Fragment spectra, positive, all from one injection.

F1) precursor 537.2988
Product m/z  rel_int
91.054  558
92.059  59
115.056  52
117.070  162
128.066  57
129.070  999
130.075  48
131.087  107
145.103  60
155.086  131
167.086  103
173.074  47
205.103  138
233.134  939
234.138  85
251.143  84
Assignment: Tentative composition C36H41O4+. Confidence 0.86. It comes off at 190 s.
Ranked candidates for C18H20O2 [2M+H]+: 30% 3,6-diphenylcyclohexane-1,2-diol, OC1C(c2ccccc2)CCC(c2ccccc2)C1O | 7% 2,5-diphenylcyclohexane-1,4-diol, OC1CC(c2ccccc2)C(O)CC1c1ccccc1 | 63% none of these
Annotated peaks: 251.143 C18H19O+ | 233.134 C18H17+ | 205.103 C16H13+ | 167.086 C13H11+ | 155.086 C12H11+ | 145.103 C11H13+ | 131.087 C10H11+ | 129.070 C10H9+ | 117.070 C9H9+ | 115.056 C9H7+ | 91.054 C7H7+

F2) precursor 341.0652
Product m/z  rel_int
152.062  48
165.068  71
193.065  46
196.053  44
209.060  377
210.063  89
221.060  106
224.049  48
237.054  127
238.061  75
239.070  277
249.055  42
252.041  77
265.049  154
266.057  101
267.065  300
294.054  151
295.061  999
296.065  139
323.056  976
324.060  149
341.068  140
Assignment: Ion C18H13O7+, likely [M+H]+ of C18H12O7; structure open. Confidence 0.75. It comes off at 198 s.
Ranked candidates for C18H12O7 [M+H]+: 7% Austocystin I, COc1c2c(cc3oc4cccc(O)c4c(=O)c13)OC1OC=CC21O | 5% O=C1C=C(O)Cc2c1c(O)c1c(O)c3c(cc1c2O)OC1OC=CC31 | 4% COc1c2c(cc3c(=O)c4cccc(O)c4oc13)OC1OC=CC21O | 84% none of these
Annotated peaks: 341.068 C18H13O7+ precursor | 323.056 C18H11O6+ | 295.061 C17H11O5+ | 267.065 C16H11O4+ | 265.049 C16H9O4+ | 249.055 C16H9O3+ | 239.070 C15H11O3+ | 237.054 C15H9O3+ | 221.060 C15H9O2+ | 209.060 C14H9O2+ | 193.065 C14H9O+ | 165.068 C13H9+

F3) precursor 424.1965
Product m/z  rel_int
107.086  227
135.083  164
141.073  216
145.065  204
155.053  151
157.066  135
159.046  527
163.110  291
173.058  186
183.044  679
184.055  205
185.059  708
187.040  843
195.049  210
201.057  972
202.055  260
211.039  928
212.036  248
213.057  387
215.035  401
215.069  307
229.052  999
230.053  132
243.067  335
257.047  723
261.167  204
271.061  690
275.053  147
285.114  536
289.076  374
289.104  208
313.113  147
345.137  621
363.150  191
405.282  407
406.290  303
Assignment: Tentative composition C21H30NO8+. Confidence 0.80. It comes off at 182 s.
Annotated peaks: 345.137 C19H21O6+ | 289.104 C16H17O5+ | 261.167 C13H25O5+ | 215.069 C13H11O3+ | 215.035 C12H7O4+ | 213.057 C13H9O3+ | 211.039 C13H7O3+ | 202.055 C4H12NO8+ | 195.049 C6H11O7+ | 187.040 C11H7O3+ | 185.059 C12H9O2+ | 183.044 C12H7O2+ | 163.110 C11H15O+ | 159.046 C10H7O2+ | 157.066 C11H9O+ | 145.065 C10H9O+ | 107.086 C8H11+

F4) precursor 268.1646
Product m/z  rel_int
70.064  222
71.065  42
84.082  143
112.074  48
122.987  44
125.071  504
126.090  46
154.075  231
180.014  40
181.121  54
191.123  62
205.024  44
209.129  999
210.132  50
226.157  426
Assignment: Ion C13H22N3O3+, likely [M+H]+ of C13H21N3O3; structure open. Likely class: Carboxylic acids and derivatives. Confidence 0.89. It comes off at 100 s.
Ranked candidates for C13H21N3O3 [M+H]+: 21% CC(=O)NCCCCC1NC(=O)C2CCCN2C1=O (in silico) | 79% none of these
Annotated peaks: 226.157 C11H20N3O2+ | 209.129 C11H17N2O2+ | 181.121 C11H17O2+ | 126.090 C7H12NO+ | 125.071 C6H9N2O+ | 112.074 C6H10NO+ | 84.082 C5H10N+ | 70.064 C4H8N+

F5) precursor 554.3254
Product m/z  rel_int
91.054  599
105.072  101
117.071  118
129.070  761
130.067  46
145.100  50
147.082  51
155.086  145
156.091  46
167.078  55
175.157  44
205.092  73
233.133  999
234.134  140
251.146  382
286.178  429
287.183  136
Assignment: Tentative composition C36H44NO4+. Another ion of the same compound would help confirm this. Confidence 0.83. It comes off at 191 s.
Annotated peaks: 286.178 C18H24NO2+ | 251.146 C18H19O+ | 233.133 C18H17+ | 155.086 C12H11+ | 147.082 C10H11O+ | 145.100 C11H13+ | 130.067 C9H8N+ | 129.070 C10H9+ | 117.071 C9H9+ | 105.072 C8H9+ | 91.054 C7H7+

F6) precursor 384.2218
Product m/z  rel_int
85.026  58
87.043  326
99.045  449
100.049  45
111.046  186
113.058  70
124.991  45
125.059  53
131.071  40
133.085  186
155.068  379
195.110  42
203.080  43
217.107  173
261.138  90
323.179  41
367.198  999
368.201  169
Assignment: Ion C16H34NO9+, likely [M+NH4]+ of C16H30O9; structure open. Confidence 0.75. It comes off at 109 s.
Ranked candidates for C16H30O9 [M+NH4]+: 26% OCCOCCOCCOC=COC=COCCOCCOCCO | 74% none of these
Annotated peaks: 367.198 C16H31O9+ | 133.085 C6H13O3+ | 131.071 C6H11O3+ | 125.059 C7H9O2+ | 111.046 C6H7O2+ | 99.045 C5H7O2+ | 87.043 C4H7O2+

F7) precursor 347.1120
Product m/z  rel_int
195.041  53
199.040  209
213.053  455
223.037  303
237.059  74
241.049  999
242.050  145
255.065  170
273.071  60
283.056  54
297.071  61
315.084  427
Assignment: Ion C18H19O7+, likely [M+H]+ of C18H18O7; structure open. Confidence 0.73. It comes off at 176 s.
Annotated peaks: 315.084 C17H15O6+ | 255.065 C15H11O4+ | 241.049 C14H9O4+ | 213.053 C13H9O3+ | 199.040 C12H7O3+

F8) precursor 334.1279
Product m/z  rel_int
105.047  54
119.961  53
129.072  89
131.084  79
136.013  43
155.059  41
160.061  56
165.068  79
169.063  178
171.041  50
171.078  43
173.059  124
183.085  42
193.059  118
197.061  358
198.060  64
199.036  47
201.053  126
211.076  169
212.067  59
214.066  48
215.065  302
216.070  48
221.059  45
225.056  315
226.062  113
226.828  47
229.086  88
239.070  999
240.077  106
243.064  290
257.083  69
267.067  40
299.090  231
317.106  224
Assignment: [M+NH4]+ of C17H16O6; best candidate, uncertain: COC(=O)CC1CC2=C(C(=O)c3c(O)cccc3C2=O)C(C)O1. Likely class: Isochromanequinones. Confidence 0.64. It comes off at 206 s.
Ranked candidates for C17H16O6 [M+NH4]+: 64% COC(=O)CC1CC2=C(C(=O)c3c(O)cccc3C2=O)C(C)O1 | 26% COC(=O)CC1CC2=C(C(=O)c3cccc(O)c3C2=O)C(C)O1 | 6% COC(=O)CC1Cc2cc3c(c(O)c2C(C)O1)C(=O)C=CC3=O | 4% none of these
Annotated peaks: 317.106 C17H17O6+ | 299.090 C17H15O5+ | 267.067 C16H11O4+ | 257.083 C15H13O4+ | 243.064 C14H11O4+ | 239.070 C15H11O3+ | 229.086 C14H13O3+ | 225.056 C14H9O3+ | 221.059 C15H9O2+ | 211.076 C14H11O2+ | 201.053 C12H9O3+ | 197.061 C13H9O2+ | 173.059 C11H9O2+ | 169.063 C12H9O+ | 160.061 C6H10NO4+ | 131.084 C10H11+ | 129.072 C10H9+

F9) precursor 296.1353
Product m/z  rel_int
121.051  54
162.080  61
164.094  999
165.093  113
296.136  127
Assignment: [M+H]+ of C12H17N5O4; a weak lead is n6-ethyladenosine, CCNc1ncnc2c1ncn2C1OC(CO)C(O)C1O or something close to it. Confidence 0.63. It comes off at 95 s.
Ranked candidates for C12H17N5O4 [M+H]+: 16% N6,N6-Dimethyladenosine, CN(C)c1ncnc2c1ncn2C1OC(CO)C(O)C1O | 3% n6-ethyladenosine, CCNc1ncnc2c1ncn2C1OC(CO)C(O)C1O | 81% none of these
Annotated peaks: 296.136 C12H18N5O4+ precursor | 164.094 C7H10N5+

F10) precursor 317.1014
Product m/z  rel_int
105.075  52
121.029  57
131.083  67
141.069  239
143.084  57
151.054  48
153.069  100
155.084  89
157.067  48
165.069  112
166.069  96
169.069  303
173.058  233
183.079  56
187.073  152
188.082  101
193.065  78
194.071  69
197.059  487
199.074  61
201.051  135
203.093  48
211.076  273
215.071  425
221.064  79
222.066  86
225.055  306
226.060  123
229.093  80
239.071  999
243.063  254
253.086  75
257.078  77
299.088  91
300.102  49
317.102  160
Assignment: [M+H]+ of C17H16O6; best candidate, uncertain: COC(=O)CC1CC2=C(C(=O)c3c(O)cccc3C2=O)C(C)O1. Likely class: Isochromanequinones. Confidence 0.64. It comes off at 206 s.
Ranked candidates for C17H16O6 [M+H]+: 64% COC(=O)CC1CC2=C(C(=O)c3c(O)cccc3C2=O)C(C)O1 | 22% COC(=O)CC1CC2=C(C(=O)c3cccc(O)c3C2=O)C(C)O1 | 4% COC(=O)CC1Cc2cc3c(c(O)c2C(C)O1)C(=O)C=CC3=O | 10% none of these
Annotated peaks: 317.102 C17H17O6+ precursor | 299.088 C17H15O5+ | 257.078 C15H13O4+ | 253.086 C16H13O3+ | 243.063 C14H11O4+ | 239.071 C15H11O3+ | 225.055 C14H9O3+ | 215.071 C13H11O3+ | 211.076 C14H11O2+ | 199.074 C13H11O2+ | 197.059 C13H9O2+ | 193.065 C14H9O+ | 183.079 C13H11O+ | 173.058 C11H9O2+ | 165.069 C13H9+ | 155.084 C12H11+ | 153.069 C12H9+ | 151.054 C12H7+ | 143.084 C11H11+ | 141.069 C11H9+ | 121.029 C7H5O2+

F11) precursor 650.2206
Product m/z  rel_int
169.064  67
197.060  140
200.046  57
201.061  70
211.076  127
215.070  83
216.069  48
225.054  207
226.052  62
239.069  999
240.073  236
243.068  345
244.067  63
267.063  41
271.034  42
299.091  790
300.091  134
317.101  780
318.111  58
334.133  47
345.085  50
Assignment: [2M+NH4]+ of C17H16O6; best candidate, uncertain: COC(=O)CC1CC2=C(C(=O)c3c(O)cccc3C2=O)C(C)O1. Another ion of the same compound would help confirm this. Confidence 0.56. It comes off at 207 s.
Annotated peaks: 334.133 C10H24NO11+ | 318.111 C20H16NO3+ | 317.101 C17H17O6+ | 300.091 C9H18NO10+ | 299.091 C17H15O5+ | 267.063 C16H11O4+ | 244.067 C6H14NO9+ | 239.069 C15H11O3+ | 226.052 C13H8NO3+ | 225.054 C14H9O3+ | 216.069 C5H14NO8+ | 215.070 C13H11O3+ | 211.076 C14H11O2+ | 201.061 C5H13O8+ | 197.060 C13H9O2+ | 169.064 C12H9O+

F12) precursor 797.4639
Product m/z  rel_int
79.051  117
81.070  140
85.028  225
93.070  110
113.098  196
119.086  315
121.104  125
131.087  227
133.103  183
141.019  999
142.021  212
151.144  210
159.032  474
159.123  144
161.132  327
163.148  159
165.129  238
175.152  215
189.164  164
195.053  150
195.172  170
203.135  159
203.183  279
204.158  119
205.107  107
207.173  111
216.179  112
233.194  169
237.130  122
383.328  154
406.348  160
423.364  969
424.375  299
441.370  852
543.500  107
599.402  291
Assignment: Tentative composition C42H69O14+. Confidence 0.77. It comes off at 193 s.
Ranked candidates for C42H68O14 [M+H]+: 15% Soyasaponin III, CC1(C)CC(O)C2(C)CCC3(C)C(=CCC4C5(C)CCC(OC6OC(C(=O)O)C(O)C(O)C6OC6OC(CO)C(O)C(O)C6O)C(C)(CO)C5CCC43C)C2C1 | 7% CC1(C)CCC2(CO)C(O)CC3(C)C(=CCC4C5(C)CCC(OC6OC(C(=O)O)C(O)C(OC7OC(CO)C(O)C(O)C7O)C6O)C(C)(C)C5CCC43C)C2C1 | 78% none of these
Annotated peaks: 599.402 C29H59O12+ | 441.370 C30H49O2+ | 423.364 C30H47O+ | 383.328 C27H43O+ | 237.130 C17H17O+ | 207.173 C14H23O+ | 205.107 C9H17O5+ | 189.164 C14H21+ | 165.129 C11H17O+ | 163.148 C12H19+ | 161.132 C12H17+ | 141.019 C6H5O4+ | 133.103 C10H13+ | 131.087 C10H11+ | 119.086 C9H11+ | 93.070 C7H9+ | 85.028 C4H5O2+ | 81.070 C6H9+

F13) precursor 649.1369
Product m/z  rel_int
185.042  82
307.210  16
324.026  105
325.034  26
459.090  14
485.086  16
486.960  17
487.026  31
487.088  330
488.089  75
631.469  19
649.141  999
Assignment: [M+Na]+ of C27H30O17; a weak lead is q-Gal-glu, O=c1c(OC2OC(CO)C(O)C(O)C2O)c(-c2ccc(O)c(O)c2)oc2cc(OC3OC(CO)C(O)C(O)C3O)cc(O)c12 or something close to it. Likely class: Flavonoids. Confidence 0.52. It comes off at 120 s.
Annotated peaks: 649.141 C27H30NaO17+ precursor | 185.042 C6H10NaO5+

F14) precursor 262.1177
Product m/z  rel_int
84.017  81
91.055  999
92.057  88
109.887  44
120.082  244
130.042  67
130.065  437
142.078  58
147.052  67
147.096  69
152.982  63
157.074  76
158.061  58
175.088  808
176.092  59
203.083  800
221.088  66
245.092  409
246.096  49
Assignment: Ion C13H16N3O3+, likely [M+H]+ of C13H15N3O3; structure open. Confidence 0.83. It comes off at 96 s.
Ranked candidates for C13H15N3O3 [M+H]+: 21% 2-[(2S,5S)-5-benzyl-3,6-dioxopiperazin-2-yl]acetamide, NC(=O)CC1NC(=O)C(Cc2ccccc2)NC1=O (in silico) | 79% none of these
Annotated peaks: 245.092 C13H13N2O3+ | 203.083 C11H11N2O2+ | 175.088 C10H11N2O+ | 158.061 C10H8NO+ | 157.074 C10H9N2+ | 130.065 C9H8N+ | 120.082 C8H10N+ | 91.055 C7H7+

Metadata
Mass spectrometer: Maxis II HD Bruker q-TOF
Study design: A spectral library of natural product standards from the NIH NGC collection, analysed by untargeted LC-MS/MS in positive ionization mode. Each run is a pooled well of pure compounds from a 96-well plate, so there are no experimental groups to compare.
Run type: standard
Material: 3-propan-2-yl-2,3,6,7,8,8a-hexahydropyrrolo[1,2-a]pyrazine-1,4-dione
Title: NIH NGC Natural Products 2406 Standards analyzed by untargeted LC-MS/MS in positive ionization mode - part 1
